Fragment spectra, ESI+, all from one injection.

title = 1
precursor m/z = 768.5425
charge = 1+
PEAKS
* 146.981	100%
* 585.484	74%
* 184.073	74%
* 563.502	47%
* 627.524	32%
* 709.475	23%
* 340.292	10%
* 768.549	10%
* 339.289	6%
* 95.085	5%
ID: Precursor loses C2H8NO4P to 627.524. Tentative composition C43H77NO8P+. What was isolated is the M+2 isotope of that ion. Confidence 0.79. Eluted at 53.9 min.

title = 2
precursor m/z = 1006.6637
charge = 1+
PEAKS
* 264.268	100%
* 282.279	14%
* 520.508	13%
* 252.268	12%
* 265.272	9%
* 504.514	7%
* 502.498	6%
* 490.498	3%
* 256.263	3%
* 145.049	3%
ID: Main product ions: 504.514 C34H66NO+, 502.498 C34H64NO+, 282.279 C18H36NO+, 264.268 C18H34N+, 252.268 C17H34N+. Tentatively iGb3Cer d18:1/16:0, CCCCCCCCCCCCCC=CC(O)C(COC1OC(CO)C(OC2OC(CO)C(O)C(OC3OC(CO)C(O)C(O)C3O)C2O)C(O)C1O)NC(=O)CCCCCCCCCCCCCCC or a related isomer (C52H97NO18, [M+H-H2O]+). Class: Sphingolipids. Confidence 0.53. Eluted at 49.2 min.
Candidates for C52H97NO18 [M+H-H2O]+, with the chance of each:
0.24 CCCCCCCCCCCCCC=CC(O)C(COC1OC(CO)C(OC2OC(CO)C(OC3OC(CO)C(O)C(O)C3O)C(O)C2O)C(O)C1O)NC(=O)CCCCCCCCCCCCCCC
0.06 iGb3Cer d18:1/16:0, CCCCCCCCCCCCCC=CC(O)C(COC1OC(CO)C(OC2OC(CO)C(O)C(OC3OC(CO)C(O)C(O)C3O)C2O)C(O)C1O)NC(=O)CCCCCCCCCCCCCCC
0.04 CCCCCCCCCCCCCC=CC(O)C(COC1OC(COC2OC(COC3OC(CO)C(O)C(O)C3O)C(O)C(O)C2O)C(O)C(O)C1O)NC(=O)CCCCCCCCCCCCCCC
0.66 other

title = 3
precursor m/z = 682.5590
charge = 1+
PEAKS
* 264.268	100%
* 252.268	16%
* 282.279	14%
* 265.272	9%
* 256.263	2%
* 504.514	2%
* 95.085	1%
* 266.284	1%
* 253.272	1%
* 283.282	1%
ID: Tentatively the lipid HexCer 34:1;O2 (C40H77NO8, [M+H-H2O]+). A better scan would help confirm this. Confidence 0.69. Eluted at 52.1 min.

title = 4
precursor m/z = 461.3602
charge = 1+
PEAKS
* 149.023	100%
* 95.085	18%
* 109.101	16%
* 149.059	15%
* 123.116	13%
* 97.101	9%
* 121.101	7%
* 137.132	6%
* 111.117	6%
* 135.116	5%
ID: Fragments: 149.059 C9H9O2+, 149.023 C8H5O3+, 109.101 C8H13+, 95.085 C7H11+. Likely formula C29H48O4 ([M+H]+, ion C29H49O4+). Confidence 0.86. Eluted at 51.2 min.
Candidates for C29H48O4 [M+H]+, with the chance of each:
0.19 1-O-decyl 2-O-undecyl benzene-1,2-dicarboxylate, CCCCCCCCCCCOC(=O)c1ccccc1C(=O)OCCCCCCCCCC
0.07 2-henicosoxycarbonylbenzoic acid, CCCCCCCCCCCCCCCCCCCCCOC(=O)c1ccccc1C(=O)O
0.03 1-O-decyl 2-O-(9-methyldecyl) benzene-1,2-dicarboxylate, CCCCCCCCCCOC(=O)c1ccccc1C(=O)OCCCCCCCCC(C)C
0.71 other

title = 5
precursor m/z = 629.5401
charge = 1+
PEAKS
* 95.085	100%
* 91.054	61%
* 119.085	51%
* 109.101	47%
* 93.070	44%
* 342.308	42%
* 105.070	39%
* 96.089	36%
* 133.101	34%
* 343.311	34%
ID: By mass alone: 119.085 C9H11+, 95.085 C7H11+, 91.054 C7H7+. No formula scored well. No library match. Eluted at 50.0 min.

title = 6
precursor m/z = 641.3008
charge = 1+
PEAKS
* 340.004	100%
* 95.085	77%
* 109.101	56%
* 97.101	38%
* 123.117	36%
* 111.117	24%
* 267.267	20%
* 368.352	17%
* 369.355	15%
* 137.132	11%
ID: By mass alone: 109.101 C8H13+, 97.101 C7H13+, 95.085 C7H11+. No formula scored well. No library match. Eluted at 52.5 min.

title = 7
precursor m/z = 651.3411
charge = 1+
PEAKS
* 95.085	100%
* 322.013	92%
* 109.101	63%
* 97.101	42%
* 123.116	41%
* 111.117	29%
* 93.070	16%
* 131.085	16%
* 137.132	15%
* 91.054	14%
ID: By mass alone: 109.101 C8H13+, 97.101 C7H13+, 95.085 C7H11+. No formula scored well. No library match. Eluted at 51.5 min.

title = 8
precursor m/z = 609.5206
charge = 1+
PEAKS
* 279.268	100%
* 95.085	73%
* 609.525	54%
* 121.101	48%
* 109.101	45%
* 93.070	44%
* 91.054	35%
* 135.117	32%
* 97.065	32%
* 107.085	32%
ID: By mass alone: 121.101 C9H13+, 109.101 C8H13+, 95.085 C7H11+. Tentative formulas, best first: C36H69N2O5+ (score 0.37, explains 96%). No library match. Eluted at 55.6 min.

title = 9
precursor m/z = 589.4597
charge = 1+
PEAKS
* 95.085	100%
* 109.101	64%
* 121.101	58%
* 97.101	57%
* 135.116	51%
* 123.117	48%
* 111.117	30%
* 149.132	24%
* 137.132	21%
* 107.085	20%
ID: By mass alone: 121.101 C9H13+, 109.101 C8H13+, 95.085 C7H11+. Tentative formulas, best first: C40H61O3+ (score 0.48, explains 100%); C33H66O6P+ (score 0.10, explains 100%). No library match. Eluted at 48.7 min.

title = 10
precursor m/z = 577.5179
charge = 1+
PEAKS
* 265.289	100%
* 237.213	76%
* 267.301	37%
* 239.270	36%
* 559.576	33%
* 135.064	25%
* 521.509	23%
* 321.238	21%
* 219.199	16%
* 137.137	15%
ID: Main product ions: 265.289 C19H37+, 135.064 C5H11O4+. Tentative composition C37H69O4+. Eluted at 49.4 min.

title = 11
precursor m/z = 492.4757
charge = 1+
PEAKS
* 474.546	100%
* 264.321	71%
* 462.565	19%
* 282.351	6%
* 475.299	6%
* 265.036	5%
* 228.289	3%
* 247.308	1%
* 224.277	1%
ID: Ion formula C32H62NO2+; adduct and structure open. A better scan would help confirm this. Much of the strong signal is not assigned to this ion. Eluted at 52.1 min.

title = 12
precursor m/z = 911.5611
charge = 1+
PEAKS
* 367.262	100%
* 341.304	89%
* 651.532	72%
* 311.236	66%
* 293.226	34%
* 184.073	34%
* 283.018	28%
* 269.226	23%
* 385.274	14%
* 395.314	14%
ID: No formula scored well. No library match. Eluted at 49.5 min.

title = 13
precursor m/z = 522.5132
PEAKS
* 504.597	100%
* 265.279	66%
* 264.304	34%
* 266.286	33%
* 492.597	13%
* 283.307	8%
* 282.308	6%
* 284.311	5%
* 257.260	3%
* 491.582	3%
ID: Tentative composition C34H66NO2+. What was isolated is the M+2 isotope of that ion. Eluted at 55.8 min.

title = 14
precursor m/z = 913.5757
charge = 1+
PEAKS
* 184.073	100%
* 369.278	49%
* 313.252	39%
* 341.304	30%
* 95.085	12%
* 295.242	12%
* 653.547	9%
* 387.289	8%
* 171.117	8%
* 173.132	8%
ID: By mass alone: 173.132 C13H17+, 171.117 C13H15+, 95.085 C7H11+. No formula scored well. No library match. Eluted at 50.8 min.

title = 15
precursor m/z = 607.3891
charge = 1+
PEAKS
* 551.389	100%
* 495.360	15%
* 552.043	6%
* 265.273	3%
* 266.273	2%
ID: Tentative composition C38H56O4P+. A better scan would help confirm this. Much of the strong signal is not assigned to this ion. Eluted at 53.8 min.

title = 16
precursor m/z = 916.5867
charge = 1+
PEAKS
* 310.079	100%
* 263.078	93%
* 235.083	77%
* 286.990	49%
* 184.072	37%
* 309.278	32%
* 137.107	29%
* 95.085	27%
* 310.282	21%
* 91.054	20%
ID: By mass alone: 137.107 C8H13N2+, 95.085 C7H11+, 91.054 C7H7+. No formula scored well. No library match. Eluted at 48.5 min.

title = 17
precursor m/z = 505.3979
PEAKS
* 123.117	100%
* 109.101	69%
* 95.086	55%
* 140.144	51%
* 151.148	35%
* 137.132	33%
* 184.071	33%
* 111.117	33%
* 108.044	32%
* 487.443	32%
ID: Tentative formulas, best first: C30H53N2O4+ (score 0.55, explains 62%). If right, neutral C30H52N2O4, [M+H]+. Assuming C30H53N2O4+: main product ions: 151.148 C11H19+, 140.144 C9H18N+, 137.132 C10H17+, 123.117 C9H15+, 109.101 C8H13+, 95.086 C7H11+. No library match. Eluted at 54.1 min.

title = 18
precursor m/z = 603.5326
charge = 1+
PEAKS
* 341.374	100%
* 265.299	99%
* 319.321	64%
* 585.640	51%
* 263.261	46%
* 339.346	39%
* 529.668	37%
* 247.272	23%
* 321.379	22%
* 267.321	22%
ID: Tentative composition C39H71O4+. Much of the strong signal is not assigned to this ion. Eluted at 51.3 min.

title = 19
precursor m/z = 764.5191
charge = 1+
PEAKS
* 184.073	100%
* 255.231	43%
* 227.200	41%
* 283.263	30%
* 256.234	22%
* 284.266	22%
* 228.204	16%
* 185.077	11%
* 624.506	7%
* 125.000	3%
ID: Assigned ions: 255.231 C16H31O2+, 184.073 C5H15NO4P+. Tentative composition C43H75NO8P+. Confidence 0.83. Eluted at 51.9 min.

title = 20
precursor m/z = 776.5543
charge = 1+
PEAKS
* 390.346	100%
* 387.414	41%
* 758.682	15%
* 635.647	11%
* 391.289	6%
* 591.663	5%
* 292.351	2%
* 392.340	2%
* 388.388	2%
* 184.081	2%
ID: Ion formula C45H79NO7P+; adduct and structure open. A better scan would help confirm this. Confidence 0.98. Eluted at 55.8 min.

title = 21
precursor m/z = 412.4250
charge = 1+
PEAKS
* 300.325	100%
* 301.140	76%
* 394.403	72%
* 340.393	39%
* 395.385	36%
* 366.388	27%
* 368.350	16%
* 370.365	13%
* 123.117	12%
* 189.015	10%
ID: By mass alone: 123.117 C9H15+. No formula scored well. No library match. Eluted at 51.4 min.

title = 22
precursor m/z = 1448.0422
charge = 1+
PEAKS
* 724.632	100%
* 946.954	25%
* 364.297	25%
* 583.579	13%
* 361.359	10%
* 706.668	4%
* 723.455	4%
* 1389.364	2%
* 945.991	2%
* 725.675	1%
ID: Tentative composition C82H149N2O14P2+. This ion alone may not settle the call. Much of the strong signal is not assigned to this ion. Eluted at 55.5 min.

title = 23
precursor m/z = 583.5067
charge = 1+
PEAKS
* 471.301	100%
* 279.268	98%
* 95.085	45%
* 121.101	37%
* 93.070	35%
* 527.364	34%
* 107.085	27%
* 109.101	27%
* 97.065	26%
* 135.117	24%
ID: By mass alone: 121.101 C9H13+, 95.085 C7H11+, 93.070 C7H9+. No formula scored well. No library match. Eluted at 55.4 min.

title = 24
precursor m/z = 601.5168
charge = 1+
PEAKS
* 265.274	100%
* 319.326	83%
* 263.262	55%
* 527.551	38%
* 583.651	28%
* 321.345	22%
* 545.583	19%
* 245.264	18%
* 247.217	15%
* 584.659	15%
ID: Tentative composition C39H69O4+. A better scan would help confirm this. Much of the strong signal is not assigned to this ion. Eluted at 54.4 min.

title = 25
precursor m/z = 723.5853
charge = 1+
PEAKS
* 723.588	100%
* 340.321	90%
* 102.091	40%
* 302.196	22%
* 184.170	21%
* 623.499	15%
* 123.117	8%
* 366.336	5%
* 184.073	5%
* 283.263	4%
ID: Main product ions: 340.321 C21H42NO2+, 302.196 C15H28NO5+, 102.091 C5H12NO+. Tentative composition C42H79N2O7+. Confidence 0.62. Eluted at 51.1 min.

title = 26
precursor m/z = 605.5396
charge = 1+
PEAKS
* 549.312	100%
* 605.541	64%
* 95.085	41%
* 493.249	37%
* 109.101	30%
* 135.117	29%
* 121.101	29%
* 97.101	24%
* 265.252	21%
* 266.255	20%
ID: By mass alone: 135.117 C10H15+, 109.101 C8H13+, 95.085 C7H11+. No formula scored well. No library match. Eluted at 49.8 min.

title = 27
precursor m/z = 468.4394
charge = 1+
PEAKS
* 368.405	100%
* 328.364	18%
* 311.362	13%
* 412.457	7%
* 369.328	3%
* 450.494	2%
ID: Tentative composition C29H58NO3+. A better scan would help confirm this. Much of the strong signal is not assigned to this ion. Eluted at 50.9 min.

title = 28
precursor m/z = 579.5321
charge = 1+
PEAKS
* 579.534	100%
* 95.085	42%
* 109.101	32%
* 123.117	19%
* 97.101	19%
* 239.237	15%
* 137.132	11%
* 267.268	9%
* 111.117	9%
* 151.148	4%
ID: Fragment formulas: 239.237 C16H31O+, 137.132 C10H17+, 123.117 C9H15+, 109.101 C8H13+, 97.101 C7H13+, 95.085 C7H11+. Tentative composition C37H71O4+. Eluted at 52.4 min.

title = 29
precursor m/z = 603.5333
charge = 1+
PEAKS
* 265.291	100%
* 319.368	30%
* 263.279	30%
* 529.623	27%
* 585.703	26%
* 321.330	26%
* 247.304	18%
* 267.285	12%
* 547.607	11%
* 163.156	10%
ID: Tentative composition C39H71O4+. Eluted at 50.2 min.

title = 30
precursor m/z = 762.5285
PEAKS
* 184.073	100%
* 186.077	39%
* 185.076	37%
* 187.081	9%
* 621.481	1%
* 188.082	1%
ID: Likely formula C40H76NO10P ([M+H]+, ion C40H77NO10P+). Confidence 0.97. Eluted at 52.6 min.

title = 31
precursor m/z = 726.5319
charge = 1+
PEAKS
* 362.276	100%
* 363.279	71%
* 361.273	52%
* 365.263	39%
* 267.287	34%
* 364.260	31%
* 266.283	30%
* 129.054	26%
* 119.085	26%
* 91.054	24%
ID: Tentative composition C41H75NO7P+. What was isolated is the M+2 isotope of that ion. Confidence 0.81. Eluted at 55.2 min.

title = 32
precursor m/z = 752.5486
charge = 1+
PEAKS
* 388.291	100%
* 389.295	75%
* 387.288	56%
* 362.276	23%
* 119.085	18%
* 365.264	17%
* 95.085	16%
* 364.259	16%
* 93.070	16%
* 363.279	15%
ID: Tentative composition C43H77NO7P+. What was isolated is the M+2 isotope of that ion. Confidence 0.76. Eluted at 55.5 min.

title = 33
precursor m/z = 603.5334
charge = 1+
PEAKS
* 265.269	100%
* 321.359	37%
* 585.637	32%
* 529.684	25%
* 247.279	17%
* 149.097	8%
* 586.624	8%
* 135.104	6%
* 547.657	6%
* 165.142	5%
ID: Tentative composition C39H71O4+. Much of the strong signal is not assigned to this ion. Eluted at 49.2 min.

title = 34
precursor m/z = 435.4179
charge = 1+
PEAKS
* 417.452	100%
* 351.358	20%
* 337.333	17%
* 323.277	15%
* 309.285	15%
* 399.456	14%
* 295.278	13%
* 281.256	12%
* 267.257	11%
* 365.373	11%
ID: Ion formula C29H55O2+; adduct and structure open. A better scan would help confirm this. Much of the strong signal is not assigned to this ion. Eluted at 52.0 min.

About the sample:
Source: Homo sapiens
MS platform: LTQ Orbitrap Velos
Sample metadata: time: 48 h; method: lipidomics LC-MS/MS, HSST3 column, positive mode; treatment: mock infection (control); material: primary lung fibroblasts
Dataset: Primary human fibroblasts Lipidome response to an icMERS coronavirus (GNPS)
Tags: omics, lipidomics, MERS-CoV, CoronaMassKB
